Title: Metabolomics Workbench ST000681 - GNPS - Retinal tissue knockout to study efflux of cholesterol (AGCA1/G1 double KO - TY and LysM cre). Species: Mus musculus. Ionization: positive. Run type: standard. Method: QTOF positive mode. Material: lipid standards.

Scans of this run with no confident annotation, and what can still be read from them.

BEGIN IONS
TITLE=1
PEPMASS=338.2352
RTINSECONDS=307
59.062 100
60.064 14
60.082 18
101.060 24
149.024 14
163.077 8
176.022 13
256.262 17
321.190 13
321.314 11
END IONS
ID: Small ions: 101.060 C5H9O2+.

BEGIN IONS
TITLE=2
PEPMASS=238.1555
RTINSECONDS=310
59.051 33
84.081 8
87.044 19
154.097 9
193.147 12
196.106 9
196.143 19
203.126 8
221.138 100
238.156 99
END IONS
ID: Small ions: 154.097 C7H12N3O+, 87.044 C4H7O2+, 84.081 C5H10N+.

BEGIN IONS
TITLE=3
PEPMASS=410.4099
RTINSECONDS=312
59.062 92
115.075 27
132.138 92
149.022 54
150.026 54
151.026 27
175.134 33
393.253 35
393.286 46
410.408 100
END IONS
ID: Small ions: 132.138 C7H18NO+.

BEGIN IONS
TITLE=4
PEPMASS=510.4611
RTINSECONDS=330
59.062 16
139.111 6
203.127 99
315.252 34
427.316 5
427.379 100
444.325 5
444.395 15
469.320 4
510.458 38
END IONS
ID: Ranked ion formulas (unconfirmed): C30H60N3O3+ (score 0.11, explains 60%).

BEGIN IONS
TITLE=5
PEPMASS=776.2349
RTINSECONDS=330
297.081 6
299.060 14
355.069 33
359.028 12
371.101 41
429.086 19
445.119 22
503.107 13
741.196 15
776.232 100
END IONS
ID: Likely siloxane background ion. (p = 0.95)

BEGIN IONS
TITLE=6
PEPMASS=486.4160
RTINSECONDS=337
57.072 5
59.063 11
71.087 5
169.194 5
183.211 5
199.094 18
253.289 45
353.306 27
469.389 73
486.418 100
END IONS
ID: Ranked ion formulas (unconfirmed): C28H56NO5+ (score 0.87, explains 59%). Top candidate: [M+NH4]+ of C28H52O5. Under C28H56NO5+: main product ions: 469.389 C28H53O5+, 253.289 C18H37+, 183.211 C13H27+. Mass differences fit NH3 to 469.389.

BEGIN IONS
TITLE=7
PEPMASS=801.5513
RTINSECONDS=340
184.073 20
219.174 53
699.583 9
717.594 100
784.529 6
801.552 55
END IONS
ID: Ion formula probably C48H73N4O6+. A better scan would help confirm this.

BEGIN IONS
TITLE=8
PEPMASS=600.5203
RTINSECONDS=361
277.214 53
295.225 64 C18H31O3+
309.243 94 C19H33O3+
327.253 66 C19H35O4+
493.390 43
535.439 42
570.388 100
570.459 61
583.492 97 C35H67O6+ (NH3 lost)
600.518 45 C35H70NO6+ precursor
END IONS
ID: Ion formula probably C35H70NO6+. A better scan would help confirm this. (p = 0.72)
